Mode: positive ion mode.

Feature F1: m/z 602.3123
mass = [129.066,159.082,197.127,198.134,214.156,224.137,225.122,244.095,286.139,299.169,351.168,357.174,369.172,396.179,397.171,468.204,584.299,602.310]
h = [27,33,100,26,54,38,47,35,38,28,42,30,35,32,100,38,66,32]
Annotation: Ion C25H44N7O10+, likely [M+H]+ of C25H43N7O10; structure open. Likely class: Carboxylic acids and derivatives. This scan alone may not settle the call. (p = 0.90). It comes off at 3.0 min.
Assigned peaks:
- 129.066 = C5H9N2O2+
- 198.134 = C8H16N5O+
- 351.168 = C16H23N4O5+
- 468.204 = C15H30N7O10+
- 584.299 = C25H42N7O9+ (H2O lost)
- 602.310 = C25H44N7O10+ (precursor)

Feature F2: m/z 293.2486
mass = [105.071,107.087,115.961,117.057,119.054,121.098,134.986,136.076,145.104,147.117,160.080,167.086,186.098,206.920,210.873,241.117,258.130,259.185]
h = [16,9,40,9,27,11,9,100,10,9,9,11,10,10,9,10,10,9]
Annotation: Fragments with one fitting formula: 147.117 C11H15+, 105.071 C8H9+. It comes off at 1.6 min.

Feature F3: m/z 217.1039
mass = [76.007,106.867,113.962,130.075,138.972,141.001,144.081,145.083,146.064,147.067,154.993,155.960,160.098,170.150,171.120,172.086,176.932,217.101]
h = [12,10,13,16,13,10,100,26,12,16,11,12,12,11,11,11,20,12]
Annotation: No annotation. It comes off at 1.9 min.

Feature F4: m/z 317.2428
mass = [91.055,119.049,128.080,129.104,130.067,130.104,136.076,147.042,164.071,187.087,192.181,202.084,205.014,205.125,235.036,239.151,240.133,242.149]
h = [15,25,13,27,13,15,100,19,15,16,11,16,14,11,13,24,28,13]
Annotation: Fragments with one fitting formula: 91.055 C7H7+. Ranked ion formulas (unconfirmed): C16H33N2O4+ 0.08. It comes off at 1.6 min.

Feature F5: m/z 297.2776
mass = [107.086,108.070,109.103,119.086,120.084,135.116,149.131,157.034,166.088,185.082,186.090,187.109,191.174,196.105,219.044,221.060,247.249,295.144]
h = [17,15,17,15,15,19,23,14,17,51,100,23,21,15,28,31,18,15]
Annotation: Ion formula probably C19H37O2+. Much of the strong signal is not assigned to this ion. It comes off at 0.8 min.

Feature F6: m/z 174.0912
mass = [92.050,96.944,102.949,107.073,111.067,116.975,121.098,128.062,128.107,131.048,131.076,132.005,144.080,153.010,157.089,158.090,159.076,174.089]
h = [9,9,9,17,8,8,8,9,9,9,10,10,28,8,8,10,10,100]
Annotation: Neutral losses: CH2O to 144.080. Fragments with one fitting formula: 92.050 C6H6N+. It comes off at 0.7 min.

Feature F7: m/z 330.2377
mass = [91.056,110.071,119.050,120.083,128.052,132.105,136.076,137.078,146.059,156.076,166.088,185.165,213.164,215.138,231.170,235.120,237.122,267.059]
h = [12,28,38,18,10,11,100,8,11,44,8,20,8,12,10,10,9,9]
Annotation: Ion formula probably C16H32N3O4+. This scan alone may not settle the call. (p = 0.70). It comes off at 3.0 min.
Possible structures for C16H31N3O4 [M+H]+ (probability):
- 0.14 Val-Val-Ile, CCC(C)C(NC(=O)C(NC(=O)C(N)C(C)C)C(C)C)C(=O)O
- 0.86 none of these
Assigned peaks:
- 110.071 = C5H8N3+
- 119.050 = C8H7O+
- 136.076 = C8H10NO+
- 146.059 = C9H8NO+
- 156.076 = C6H10N3O2+
- 185.165 = C10H21N2O+
- 215.138 = C10H19N2O3+
- 231.170 = C11H23N2O3+ (C5H9NO lost)

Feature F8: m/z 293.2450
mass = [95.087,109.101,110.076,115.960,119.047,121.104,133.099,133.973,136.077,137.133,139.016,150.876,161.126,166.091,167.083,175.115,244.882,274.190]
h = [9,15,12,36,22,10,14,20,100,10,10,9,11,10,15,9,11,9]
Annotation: Not annotated. It comes off at 1.7 min.

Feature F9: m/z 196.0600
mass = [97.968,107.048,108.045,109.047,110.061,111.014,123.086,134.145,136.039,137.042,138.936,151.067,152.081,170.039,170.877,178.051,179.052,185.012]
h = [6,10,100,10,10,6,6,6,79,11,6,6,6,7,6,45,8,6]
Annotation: [M+H]+ of C9H9NO4; probably N-Acetyl Mesalazine, CC(=O)Nc1ccc(O)c(C(=O)O)c1 or a near isomer. Likely class: Benzene and substituted derivatives. (p = 0.90). It comes off at 2.2 min.
Possible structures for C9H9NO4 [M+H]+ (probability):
- 0.46 N-Acetyl Mesalazine, CC(=O)Nc1ccc(O)c(C(=O)O)c1
- 0.54 none of these
Assigned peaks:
- 107.048 = C7H7O+ (C2H3NO3 lost)
- 108.045 = C6H6NO+ (C3H4O3 lost)
- 136.039 = C7H6NO2+ (C2H4O2 lost)
- 178.051 = C9H8NO3+ (H2O lost)

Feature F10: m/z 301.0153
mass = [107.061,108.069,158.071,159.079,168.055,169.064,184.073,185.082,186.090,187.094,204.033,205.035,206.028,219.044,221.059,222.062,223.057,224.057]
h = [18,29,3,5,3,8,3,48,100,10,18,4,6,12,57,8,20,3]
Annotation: Neutral losses: SO3 to 221.059. Ranked ion formulas (unconfirmed): C10H10ClN4O3S+ 0.10. It comes off at 0.6 min.

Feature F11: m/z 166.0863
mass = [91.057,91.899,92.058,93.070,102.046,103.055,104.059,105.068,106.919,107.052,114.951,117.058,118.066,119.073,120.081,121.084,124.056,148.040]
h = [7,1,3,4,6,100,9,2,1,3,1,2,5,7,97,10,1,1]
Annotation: Tentatively Phenylalanine, NC(Cc1ccccc1)C(=O)O (C9H11NO2, [M+H]+). (p = 0.66). It comes off at 0.6 min.
Possible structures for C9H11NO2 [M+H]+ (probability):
- 0.66 Phenylalanine, NC(Cc1ccccc1)C(=O)O
- 0.34 none of these
Assigned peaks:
- 93.070 = C7H9+ (C2H3NO2 lost)
- 103.055 = C8H7+ (CH5NO2 lost)
- 118.066 = C8H8N+ (CH4O2 lost)
- 120.081 = C8H10N+ (CH2O2 lost)

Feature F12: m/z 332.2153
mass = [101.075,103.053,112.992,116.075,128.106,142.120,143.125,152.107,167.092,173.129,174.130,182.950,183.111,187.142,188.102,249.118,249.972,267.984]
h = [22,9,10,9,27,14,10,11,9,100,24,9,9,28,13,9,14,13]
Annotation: Ion C15H30N3O5+, likely [M+H]+ of C15H29N3O5; structure open. This scan alone may not settle the call. (p = 0.77). It comes off at 2.3 min.
Assigned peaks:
- 103.053 = C8H7+
- 128.106 = C7H14NO+
- 152.107 = C9H14NO+
- 167.092 = C6H15O5+
- 173.129 = C8H17N2O2+
- 183.111 = C9H15N2O2+
- 188.102 = C7H14N3O3+

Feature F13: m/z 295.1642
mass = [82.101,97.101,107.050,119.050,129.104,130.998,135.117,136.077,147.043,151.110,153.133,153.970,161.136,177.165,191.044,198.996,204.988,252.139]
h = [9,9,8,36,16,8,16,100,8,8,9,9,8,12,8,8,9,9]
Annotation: [M+H]+ of C15H22N2O4; a weak lead is H-Tyr-Ile-OH, CCC(C)C(NC(=O)C(N)Cc1ccc(O)cc1)C(=O)O or something close to it. (p = 0.59). It comes off at 2.3 min.
Assigned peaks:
- 97.101 = C7H13+
- 107.050 = C7H7O+
- 119.050 = C8H7O+
- 135.117 = C10H15+
- 136.077 = C8H10NO+
- 147.043 = C9H7O2+
- 151.110 = C10H15O+
- 177.165 = C13H21+

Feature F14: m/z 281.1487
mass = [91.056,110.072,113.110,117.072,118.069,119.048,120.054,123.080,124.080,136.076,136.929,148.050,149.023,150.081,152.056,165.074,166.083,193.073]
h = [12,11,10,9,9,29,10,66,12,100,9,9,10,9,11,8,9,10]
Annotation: Ion C14H21N2O4+, likely [M+H]+ of C14H20N2O4; structure open. Likely class: Carboxylic acids and derivatives. (p = 0.81). It comes off at 0.7 min.
Assigned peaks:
- 119.048 = C8H7O+
- 123.080 = C8H11O+
- 136.076 = C8H10NO+
- 149.023 = C8H5O3+

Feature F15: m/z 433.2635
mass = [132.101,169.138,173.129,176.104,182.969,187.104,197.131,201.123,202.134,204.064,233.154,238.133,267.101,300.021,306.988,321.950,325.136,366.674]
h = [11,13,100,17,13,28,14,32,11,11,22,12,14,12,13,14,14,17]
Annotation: Ion C19H37N4O7+, likely [M+H]+ of C19H36N4O7; structure open. This scan alone may not settle the call. (p = 0.84). It comes off at 1.4 min.
Assigned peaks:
- 132.101 = C6H14NO2+
- 173.129 = C8H17N2O2+
- 176.104 = C6H14N3O3+
- 197.131 = C15H17+
- 201.123 = C9H17N2O3+
- 202.134 = C12H16N3+
- 204.064 = C11H10NO3+
- 233.154 = C15H21O2+
- 238.133 = C15H16N3+

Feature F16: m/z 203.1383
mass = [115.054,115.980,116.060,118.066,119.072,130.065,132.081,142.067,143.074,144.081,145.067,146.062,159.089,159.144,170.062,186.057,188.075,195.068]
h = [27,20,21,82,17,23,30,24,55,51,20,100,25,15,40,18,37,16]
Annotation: Composition C9H19N2O3+; not identified further. Much of the strong signal is not assigned to this ion. It comes off at 1.2 min.

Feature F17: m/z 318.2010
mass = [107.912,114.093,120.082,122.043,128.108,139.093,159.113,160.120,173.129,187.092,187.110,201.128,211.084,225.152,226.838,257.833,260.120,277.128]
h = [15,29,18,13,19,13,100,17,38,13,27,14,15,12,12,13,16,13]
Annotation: Ion formula probably C14H28N3O5+. This scan alone may not settle the call. Much of the strong signal is not assigned to this ion. It comes off at 2.4 min.

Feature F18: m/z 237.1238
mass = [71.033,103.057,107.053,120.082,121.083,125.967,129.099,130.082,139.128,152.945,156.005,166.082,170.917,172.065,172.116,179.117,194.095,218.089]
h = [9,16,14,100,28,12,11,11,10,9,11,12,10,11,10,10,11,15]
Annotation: Ion formula probably C12H17N2O3+. Much of the strong signal is not assigned to this ion. It comes off at 1.0 min.

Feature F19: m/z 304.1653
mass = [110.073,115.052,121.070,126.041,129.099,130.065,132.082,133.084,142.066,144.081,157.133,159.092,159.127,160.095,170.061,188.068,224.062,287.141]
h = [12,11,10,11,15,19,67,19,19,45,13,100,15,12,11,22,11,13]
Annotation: Ion C16H22N3O3+, likely [M+H]+ of C16H21N3O3; structure open. (p = 0.78). It comes off at 2.9 min.
Possible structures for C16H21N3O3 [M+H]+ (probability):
- 0.34 tryptophylvaline, CC(C)C(NC(=O)C(N)Cc1c[nH]c2ccccc12)C(=O)O
- 0.07 2-(2-aminopentanoylamino)-3-(1H-indol-3-yl)propanoic acid, CCCC(N)C(=O)NC(Cc1c[nH]c2ccccc12)C(=O)O
- 0.05 Val-trp, CC(C)C(N)C(=O)NC(Cc1c[nH]c2ccccc12)C(=O)O
- 0.04 COC(=O)C(C)(C)NC(=O)C(N)Cc1c[nH]c2ccccc12 (in silico)
- 0.50 none of these
Assigned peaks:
- 130.065 = C9H8N+
- 132.082 = C9H10N+
- 142.066 = C10H8N+
- 144.081 = C10H10N+
- 157.133 = C8H17N2O+
- 159.092 = C10H11N2+
- 170.061 = C11H8NO+

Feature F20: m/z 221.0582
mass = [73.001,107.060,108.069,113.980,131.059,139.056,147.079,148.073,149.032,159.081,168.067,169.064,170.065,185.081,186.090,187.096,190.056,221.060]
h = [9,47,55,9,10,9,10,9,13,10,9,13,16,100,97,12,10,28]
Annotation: Ion C10H10ClN4+, likely [M+H]+ of C10H9ClN4; structure open. (p = 0.82). It comes off at 1.1 min.
Assigned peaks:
- 107.060 = C6H7N2+
- 131.059 = C8H7N2+ (C2H3ClN2 lost)
- 185.081 = C10H9N4+ (HCl lost)
- 221.060 = C10H10ClN4+ (precursor)

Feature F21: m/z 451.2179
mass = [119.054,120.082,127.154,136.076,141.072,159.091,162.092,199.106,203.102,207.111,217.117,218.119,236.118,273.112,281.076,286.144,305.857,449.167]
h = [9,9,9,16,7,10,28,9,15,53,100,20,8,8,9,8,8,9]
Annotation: Ion C21H31N4O7+, likely [M+H]+ of C21H30N4O7; structure open. Likely class: Polypeptides. This scan alone may not settle the call. (p = 0.92). It comes off at 2.8 min.
Possible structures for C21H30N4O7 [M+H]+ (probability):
- 0.19 CC(O)C(NC(=O)C1CCCN1C(=O)C(Cc1ccccc1)NC(=O)C(N)CO)C(=O)O (in silico)
- 0.81 none of these
Assigned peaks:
- 136.076 = C8H10NO+
- 159.091 = C10H11N2+
- 162.092 = C10H12NO+
- 203.102 = C8H15N2O4+
- 217.117 = C9H17N2O4+
- 236.118 = C15H14N3+
- 273.112 = C16H17O4+
- 281.076 = C12H13N2O6+
- 286.144 = C17H20NO3+

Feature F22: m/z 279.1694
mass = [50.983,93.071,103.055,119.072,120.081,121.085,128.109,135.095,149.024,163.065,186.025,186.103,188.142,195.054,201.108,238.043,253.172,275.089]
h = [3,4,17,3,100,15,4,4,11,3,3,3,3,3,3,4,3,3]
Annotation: [M+H]+ of C15H22N2O3; a weak lead is 2-[[(2S)-2-amino-3-phenylpropanoyl]amino]hexanoic acid, CCCCC(NC(=O)C(N)Cc1ccccc1)C(=O)O or something close to it. Likely class: Carboxylic acids and derivatives. (p = 0.52). It comes off at 3.0 min.
Assigned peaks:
- 103.055 = C8H7+
- 120.081 = C8H10N+
- 149.024 = C8H5O3+

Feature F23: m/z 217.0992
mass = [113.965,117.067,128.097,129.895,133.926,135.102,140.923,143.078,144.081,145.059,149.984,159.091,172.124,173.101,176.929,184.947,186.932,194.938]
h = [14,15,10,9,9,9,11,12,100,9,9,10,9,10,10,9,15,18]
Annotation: No confident match or formula. It comes off at 2.0 min.

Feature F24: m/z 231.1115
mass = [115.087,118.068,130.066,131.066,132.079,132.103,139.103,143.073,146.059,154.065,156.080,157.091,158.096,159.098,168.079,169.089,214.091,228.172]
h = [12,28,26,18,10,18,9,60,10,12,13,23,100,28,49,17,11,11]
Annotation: [M+H]+ of C13H14N2O2, probably Tetrahydroharman-3-carboxylic acid, CC1NC(C(=O)O)Cc2c1[nH]c1ccccc21. Likely class: Harmala alkaloids. This scan alone may not settle the call. (p = 0.80). It comes off at 2.2 min.
Possible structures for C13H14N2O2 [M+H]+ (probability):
- 0.80 Tetrahydroharman-3-carboxylic acid, CC1NC(C(=O)O)Cc2c1[nH]c1ccccc21
- 0.20 none of these
Assigned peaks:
- 115.087 = C5H11N2O+
- 130.066 = C9H8N+ indolylmethyl (quinolinium)
- 146.059 = C9H8NO+ (C4H7NO lost)
- 154.065 = C11H8N+ (C2H7NO2 lost)
- 156.080 = C11H10N+ (C2H5NO2 lost)
- 158.096 = C11H12N+ (C2H3NO2 lost)

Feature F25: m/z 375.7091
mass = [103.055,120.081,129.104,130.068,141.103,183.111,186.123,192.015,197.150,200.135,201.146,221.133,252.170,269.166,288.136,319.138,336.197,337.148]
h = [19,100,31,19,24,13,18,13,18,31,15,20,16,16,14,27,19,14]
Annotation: Fragments with one fitting formula: 120.081 C8H10N+, 103.055 C8H7+. Commonly read as 120.081 (phenylalanine immonium), though other structures fit. It comes off at 3.0 min.

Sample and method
Sample origin: Homo sapiens
Instrument: maXis
Study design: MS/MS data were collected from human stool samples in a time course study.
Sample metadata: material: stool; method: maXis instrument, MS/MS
Dataset: Human Stool Study from Human Stool
